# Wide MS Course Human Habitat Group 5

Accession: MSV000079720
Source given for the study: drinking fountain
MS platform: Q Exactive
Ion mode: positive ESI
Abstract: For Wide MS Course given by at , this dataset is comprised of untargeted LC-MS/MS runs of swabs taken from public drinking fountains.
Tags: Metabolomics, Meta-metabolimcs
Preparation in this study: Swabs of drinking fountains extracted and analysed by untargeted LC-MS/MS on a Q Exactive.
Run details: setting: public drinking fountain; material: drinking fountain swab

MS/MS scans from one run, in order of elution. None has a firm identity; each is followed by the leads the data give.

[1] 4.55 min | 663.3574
79.0548 206 C6H7+
81.0704 220 C6H9+
83.0497 200 C5H7O+
83.0861 208 C6H11+
87.0446 211 C4H7O2+
89.0602 638 C4H9O2+
93.0712 205
95.0495 280 C6H7O+
95.0859 235 C7H11+
97.1016 491 C7H13+
107.0858 324 C8H11+
109.1026 182
121.1015 258 C9H13+
123.0806 207 C8H11O+
125.0962 972 C8H13O+
133.0859 450
135.0821 187
149.0960 317 C10H13O+
153.0907 241 C9H13O2+
159.1188 473
167.1066 176 C10H15O2+
171.1038 208
189.1119 783 C9H17O4+
227.1308 999
245.1420 233
397.2215 173 C21H33O7+
415.2314 242 C21H35O8+
475.2533 195 C23H39O10+
What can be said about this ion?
Likely formula C32H54O14 ([M+H]+, ion C32H55O14+). Estimated probability 0.87.

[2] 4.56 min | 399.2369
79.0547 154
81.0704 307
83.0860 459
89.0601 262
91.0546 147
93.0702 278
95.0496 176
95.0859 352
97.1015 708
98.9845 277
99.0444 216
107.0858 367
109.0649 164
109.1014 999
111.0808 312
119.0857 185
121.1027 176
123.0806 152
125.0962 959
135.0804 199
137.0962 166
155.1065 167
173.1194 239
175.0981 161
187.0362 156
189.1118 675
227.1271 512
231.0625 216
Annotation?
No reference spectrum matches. Ranked ion formulas (unconfirmed): C21H35O7+, score 0.78. Under C21H35O7+: peaks explained: 227.1271 C12H19O4+, 189.1118 C9H17O4+, 155.1065 C9H15O2+, 137.0962 C9H13O+, 135.0804 C9H11O+, 125.0962 C8H13O+, 123.0806 C8H11O+, 119.0857 C9H11+, 111.0808 C7H11O+, 109.1014 C8H13+, 109.0649 C7H9O+, 107.0858 C8H11+, 99.0444 C5H7O2+, 97.1015 C7H13+, 95.0859 C7H11+, 95.0496 C6H7O+, 93.0702 C7H9+, 91.0546 C7H7+, 89.0601 C4H9O2+, 83.0860 C6H11+, 81.0704 C6H9+, 79.0547 C6H7+.

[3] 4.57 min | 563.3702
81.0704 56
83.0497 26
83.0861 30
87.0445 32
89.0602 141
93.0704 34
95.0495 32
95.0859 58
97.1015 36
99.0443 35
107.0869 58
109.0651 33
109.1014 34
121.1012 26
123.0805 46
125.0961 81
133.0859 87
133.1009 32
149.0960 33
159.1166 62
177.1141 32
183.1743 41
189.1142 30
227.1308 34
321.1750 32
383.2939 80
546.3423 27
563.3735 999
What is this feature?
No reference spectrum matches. Ranked ion formulas (unconfirmed): C31H51N2O7+, score 0.29. Small ions: 159.1166 C12H15+, 149.0960 C10H13O+, 125.0961 C8H13O+, 123.0805 C8H11O+, 121.1012 C9H13+, 109.1014 C8H13+, 109.0651 C7H9O+, 99.0443 C5H7O2+, 97.1015 C7H13+, 95.0859 C7H11+, 95.0495 C6H7O+, 93.0704 C7H9+, 89.0602 C4H9O2+, 87.0445 C4H7O2+, 83.0861 C6H11+, 83.0497 C5H7O+, 81.0704 C6H9+.

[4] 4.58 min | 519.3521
79.0547 143 C6H7+
81.0704 129 C6H9+
83.0860 138 C6H11+
89.0601 117 C4H9O2+
93.0702 62 C7H9+
95.0859 89 C7H11+
97.1015 435 C7H13+
99.0444 56 C5H7O2+
107.0858 244 C8H11+
109.0651 66 C7H9O+
109.1012 65 C8H13+
121.1013 57 C9H13+
123.0806 60 C8H11O+
125.0961 683 C8H13O+
126.0994 68
133.0859 74
133.1011 56
143.1065 246 C8H15O2+
149.0961 69 C10H13O+
159.1165 56 C12H15+
199.1322 98 C11H19O3+
217.1431 399 C11H21O4+
267.1955 96 C16H27O3+
341.2324 80 C19H33O5+
359.2424 540 C19H35O6+
360.2459 131
501.3434 87 C27H49O8+ (H2O lost)
519.3507 999 C27H51O9+ precursor
Identity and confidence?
Tentative composition C27H51O9+.

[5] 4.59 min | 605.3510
79.0548 142 C6H7+
81.0704 175 C6H9+
83.0860 236 C6H11+
89.0602 628 C4H9O2+
95.0859 203 C7H11+
97.1015 582 C7H13+
107.0858 284 C8H11+
109.1014 492 C8H13+
123.0803 148 C8H11O+
124.9999 165
125.0961 999 C8H13O+
133.0859 393
143.1065 171 C8H15O2+
153.0910 173 C9H13O2+
155.1066 228 C9H15O2+
159.1166 175 C12H15+
171.1015 218 C9H15O3+
173.1172 452 C9H17O3+
183.1742 282 C12H23O+
189.1119 969 C9H17O4+
227.1273 815 C12H19O4+
245.1377 307 C12H21O5+
369.2272 319 C20H33O6+
387.2372 296 C20H35O7+
407.1667 165
417.2498 215 C21H37O8+
445.2425 283 C22H37O9+
587.3384 163
What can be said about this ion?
Tentative composition C30H53O12+. Estimated probability 0.51.

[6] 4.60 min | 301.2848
81.0704 21
95.0858 46 C7H11+
109.1014 26
137.0598 32
240.2318 999 C15H30NO+ (C2H7NO lost)
241.2351 201
301.2843 127 C17H37N2O2+ precursor
Annotation?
[M+H]+ of C17H36N2O2; probably lauramidopropyl dimethylamine oxide, CCCCCCCCCCCC(=O)NCCC[N+](C)(C)[O-] or a near isomer. Class: Fatty Acyls. Estimated probability 0.75.
Possible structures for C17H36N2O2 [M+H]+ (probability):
75% lauramidopropyl dimethylamine oxide, CCCCCCCCCCCC(=O)NCCC[N+](C)(C)[O-]
25% not listed

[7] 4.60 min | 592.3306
83.0860 167 C6H11+
89.0601 76 C4H9O2+
97.1015 210 C7H13+
107.0857 77 C8H11+
111.0806 103 C7H11O+
125.0961 360 C8H13O+
143.0701 130 C7H11O3+
153.0908 101 C9H13O2+
157.0857 94 C8H13O3+
171.1014 98 C9H15O3+
175.0963 176 C8H15O4+
189.1118 401 C9H17O4+
199.0961 148 C10H15O4+
213.1118 375 C11H17O4+
227.1274 999 C12H19O4+
228.1307 162
245.1376 127 C12H21O5+
369.1901 160 C19H29O7+
383.2055 161 C20H31O7+
387.2001 322 C19H31O8+
388.2031 83
397.2215 105 C21H33O7+
401.2161 190 C20H33O8+
415.2316 151 C21H35O8+
521.2736 77 C28H41O9+ (H9NO3 lost)
539.2832 200 C28H43O10+ (2 H2O + NH3 lost)
540.2864 78
557.2939 171 C28H45O11+ (H2O + NH3 lost)
Identity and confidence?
Tentative composition C28H50NO12+.

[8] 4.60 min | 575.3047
83.0860 270 C6H11+
89.0601 113 C4H9O2+
97.1015 283 C7H13+
107.0857 125 C8H11+
111.0806 156 C7H11O+
125.0960 466 C8H13O+
139.0752 114 C8H11O2+
143.0701 184 C7H11O3+
153.0908 163 C9H13O2+
157.0858 103 C8H13O3+
171.1015 97 C9H15O3+
175.0963 262 C8H15O4+
189.1118 461 C9H17O4+
199.0961 156 C10H15O4+
213.1118 429 C11H17O4+
227.1273 999 C12H19O4+
228.1308 155
245.1376 139 C12H21O5+
369.1898 166 C19H29O7+
383.2055 143 C20H31O7+
387.2004 297 C19H31O8+
388.2036 81
397.2212 114 C21H33O7+
401.2164 175 C20H33O8+
415.2321 139 C21H35O8+
521.2728 85 C28H41O9+ (3 H2O lost)
539.2836 152 C28H43O10+ (2 H2O lost)
557.2937 109 C28H45O11+ (H2O lost)
Annotation?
Tentative composition C28H47O12+.

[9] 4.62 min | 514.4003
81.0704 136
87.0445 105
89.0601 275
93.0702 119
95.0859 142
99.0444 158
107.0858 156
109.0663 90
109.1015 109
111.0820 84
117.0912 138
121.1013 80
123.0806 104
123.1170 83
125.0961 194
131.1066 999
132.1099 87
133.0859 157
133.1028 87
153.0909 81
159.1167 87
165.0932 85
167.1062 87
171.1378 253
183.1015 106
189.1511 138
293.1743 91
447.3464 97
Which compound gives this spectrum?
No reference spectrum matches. No formula scored well. Small ions: 159.1167 C12H15+, 131.1066 C7H15O2+, 125.0961 C8H13O+, 123.1170 C9H15+, 123.0806 C8H11O+, 121.1013 C9H13+, 117.0912 C6H13O2+, 109.1015 C8H13+, 107.0858 C8H11+, 99.0444 C5H7O2+, 95.0859 C7H11+, 93.0702 C7H9+, 89.0601 C4H9O2+, 87.0445 C4H7O2+, 81.0704 C6H9+.

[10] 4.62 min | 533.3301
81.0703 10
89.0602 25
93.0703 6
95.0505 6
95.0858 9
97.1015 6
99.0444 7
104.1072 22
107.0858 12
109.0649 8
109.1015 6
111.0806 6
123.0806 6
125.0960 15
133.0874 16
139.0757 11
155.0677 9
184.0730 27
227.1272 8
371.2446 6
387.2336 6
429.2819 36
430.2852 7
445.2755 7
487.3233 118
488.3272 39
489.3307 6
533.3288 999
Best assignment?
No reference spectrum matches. No formula scored well. Small ions: 139.0757 C8H11O2+, 125.0960 C8H13O+, 123.0806 C8H11O+, 111.0806 C7H11O+, 109.1015 C8H13+, 109.0649 C7H9O+, 107.0858 C8H11+, 104.1072 C5H14NO+, 99.0444 C5H7O2+, 97.1015 C7H13+, 95.0858 C7H11+, 93.0703 C7H9+, 89.0602 C4H9O2+, 81.0703 C6H9+.

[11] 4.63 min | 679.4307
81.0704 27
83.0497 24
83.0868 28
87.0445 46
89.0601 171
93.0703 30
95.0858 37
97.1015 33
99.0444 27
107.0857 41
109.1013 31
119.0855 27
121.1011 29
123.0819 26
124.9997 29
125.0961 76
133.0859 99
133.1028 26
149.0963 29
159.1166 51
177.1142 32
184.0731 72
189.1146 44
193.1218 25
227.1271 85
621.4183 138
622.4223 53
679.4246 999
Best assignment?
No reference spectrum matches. No formula scored well. Small ions: 159.1166 C12H15+, 149.0963 C10H13O+, 125.0961 C8H13O+, 121.1011 C9H13+, 119.0855 C9H11+, 109.1013 C8H13+, 107.0857 C8H11+, 99.0444 C5H7O2+, 97.1015 C7H13+, 95.0858 C7H11+, 93.0703 C7H9+, 89.0601 C4H9O2+, 87.0445 C4H7O2+, 83.0497 C5H7O+, 81.0704 C6H9+.

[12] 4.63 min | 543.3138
81.0704 267 C6H9+
83.0496 185 C5H7O+
83.0860 502 C6H11+
87.0445 344 C4H7O2+
89.0602 709 C4H9O2+
93.0703 215 C7H9+
95.0495 178 C6H7O+
95.0859 266 C7H11+
97.1015 525 C7H13+
99.0444 267 C5H7O2+
101.0600 639 C5H9O2+
107.0857 417 C8H11+
109.1015 246 C8H13+
111.0806 326 C7H11O+
123.0805 279 C8H11O+
125.0000 247
125.0961 999 C8H13O+
131.0702 235 C6H11O3+
133.0858 425
143.1065 259 C8H15O2+
153.0908 260 C9H13O2+
175.0986 345
189.1119 700 C9H17O4+
213.1115 227 C11H17O4+
227.1273 583 C12H19O4+
355.2112 201 C19H31O6+
363.1415 219
525.3041 209 C28H45O9+ (H2O lost)
Best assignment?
Tentative composition C28H47O10+. Estimated probability 0.88.

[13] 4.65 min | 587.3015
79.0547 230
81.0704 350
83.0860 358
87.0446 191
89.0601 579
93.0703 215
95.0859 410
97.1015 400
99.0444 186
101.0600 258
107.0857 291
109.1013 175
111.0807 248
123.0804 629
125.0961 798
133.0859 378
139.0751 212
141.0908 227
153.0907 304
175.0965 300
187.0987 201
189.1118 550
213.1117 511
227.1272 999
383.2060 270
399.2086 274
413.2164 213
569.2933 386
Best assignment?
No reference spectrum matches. Ranked ion formulas (unconfirmed): C27H48NaO12+, score 0.12. Losses from the precursor: H2O to 569.2933. Small ions: 141.0908 C8H13O2+, 125.0961 C8H13O+, 123.0804 C8H11O+, 111.0807 C7H11O+, 109.1013 C8H13+, 107.0857 C8H11+, 101.0600 C5H9O2+, 99.0444 C5H7O2+, 97.1015 C7H13+, 95.0859 C7H11+, 93.0703 C7H9+, 89.0601 C4H9O2+, 87.0446 C4H7O2+, 83.0860 C6H11+, 81.0704 C6H9+, 79.0547 C6H7+.

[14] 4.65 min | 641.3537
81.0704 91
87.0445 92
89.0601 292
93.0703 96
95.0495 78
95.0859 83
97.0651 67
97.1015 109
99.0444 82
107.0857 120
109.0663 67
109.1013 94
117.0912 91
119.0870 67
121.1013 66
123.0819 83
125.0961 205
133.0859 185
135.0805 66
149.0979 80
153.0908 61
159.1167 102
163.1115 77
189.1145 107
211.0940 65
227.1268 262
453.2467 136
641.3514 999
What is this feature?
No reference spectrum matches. No formula scored well. Small ions: 159.1167 C12H15+, 135.0805 C9H11O+, 125.0961 C8H13O+, 121.1013 C9H13+, 117.0912 C6H13O2+, 109.1013 C8H13+, 107.0857 C8H11+, 99.0444 C5H7O2+, 97.1015 C7H13+, 97.0651 C6H9O+, 95.0859 C7H11+, 95.0495 C6H7O+, 93.0703 C7H9+, 89.0601 C4H9O2+, 87.0445 C4H7O2+, 81.0704 C6H9+.

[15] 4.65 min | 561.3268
83.0860 646 C6H11+
97.1015 628 C7H13+
107.0857 215 C8H11+
111.0806 319 C7H11O+
125.0961 999 C8H13O+
129.0909 169 C7H13O2+
139.0751 145 C8H11O2+
143.1064 127 C8H15O2+
153.0908 136 C9H13O2+
157.0857 239 C8H13O3+
171.1013 190 C9H15O3+
175.0962 580 C8H15O4+
189.1118 930 C9H17O4+
213.1117 503 C11H17O4+
227.1273 929 C12H19O4+
228.1306 142
231.1221 122 C11H19O5+
245.1376 318 C12H21O5+
355.2108 407 C19H31O6+
369.2265 245 C20H33O6+
373.2213 421 C19H33O7+
383.2052 116 C20H31O7+
387.2370 293 C20H35O7+
401.2160 292 C20H33O8+
415.2315 130 C21H35O8+
525.3047 325 C28H45O9+ (2 H2O lost)
526.3080 134
543.3157 280 C28H47O10+ (H2O lost)
Which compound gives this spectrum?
Tentative composition C28H49O11+.

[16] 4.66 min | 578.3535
83.0860 488 C6H11+
97.1015 531 C7H13+
107.0857 181 C8H11+
111.0806 326 C7H11O+
125.0961 919 C8H13O+
129.0909 200 C7H13O2+
153.0908 138 C9H13O2+
157.0857 234 C8H13O3+
171.1012 222 C9H15O3+
175.0962 519 C8H15O4+
189.1118 956 C9H17O4+
213.1117 526 C11H17O4+
227.1273 999 C12H19O4+
228.1307 158
231.1221 153 C11H19O5+
245.1377 385 C12H21O5+
355.2108 485 C19H31O6+
369.2265 285 C20H33O6+
373.2213 582 C19H33O7+
374.2250 140
383.2056 137
387.2368 361 C20H35O7+
401.2162 391 C20H33O8+
415.2316 194 C21H35O8+
525.3048 436 C28H45O9+ (2 H2O + NH3 lost)
526.3079 168
543.3154 389 C28H47O10+ (H2O + NH3 lost)
544.3190 165
What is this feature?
Tentative composition C28H52NO11+.

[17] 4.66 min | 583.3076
79.0547 16 C6H7+
81.0703 17 C6H9+
83.0860 40 C6H11+
89.0601 40 C4H9O2+
93.0702 15 C7H9+
97.1015 41 C7H13+
107.0857 30 C8H11+
109.1015 15 C8H13+
111.0806 24 C7H11O+
125.0960 76 C8H13O+
133.0858 20
153.0908 17 C9H13O2+
169.0835 17 C7H14NaO3+
175.0963 19 C8H15O4+
183.0992 37 C8H16NaO3+
189.1118 41 C9H17O4+
197.0781 46 C8H14NaO4+
211.0937 76 C9H16NaO4+
213.1117 33 C11H17O4+
227.1272 78 C12H19O4+
395.2031 141 C19H32NaO7+
396.2064 36
409.2187 83 C20H34NaO7+
410.2219 20
423.1972 59 C20H32NaO8+
424.2014 18
437.2130 24 C21H34NaO8+
583.3078 999 C28H48NaO11+ precursor
What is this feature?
Tentative composition C28H48NaO11+. Estimated probability 0.57.

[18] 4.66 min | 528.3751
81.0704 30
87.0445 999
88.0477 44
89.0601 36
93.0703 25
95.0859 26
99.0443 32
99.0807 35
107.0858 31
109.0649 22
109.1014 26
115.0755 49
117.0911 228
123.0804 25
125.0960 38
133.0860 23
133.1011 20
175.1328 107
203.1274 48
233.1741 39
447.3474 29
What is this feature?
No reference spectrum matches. Ranked ion formulas (unconfirmed): C25H54NO10+, score 0.11. Small ions: 117.0911 C6H13O2+, 87.0445 C4H7O2+.

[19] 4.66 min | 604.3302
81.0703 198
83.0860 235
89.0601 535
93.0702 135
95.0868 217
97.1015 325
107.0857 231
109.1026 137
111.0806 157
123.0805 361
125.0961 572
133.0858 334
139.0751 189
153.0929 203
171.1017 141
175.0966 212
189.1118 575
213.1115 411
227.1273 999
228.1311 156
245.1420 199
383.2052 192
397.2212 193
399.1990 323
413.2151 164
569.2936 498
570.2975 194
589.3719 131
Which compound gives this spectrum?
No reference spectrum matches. No formula scored well. Losses from the precursor: H2O + NH3 to 569.2936. Small ions: 171.1017 C9H15O3+, 125.0961 C8H13O+, 123.0805 C8H11O+, 111.0806 C7H11O+, 107.0857 C8H11+, 97.1015 C7H13+, 93.0702 C7H9+, 89.0601 C4H9O2+, 83.0860 C6H11+, 81.0703 C6H9+.
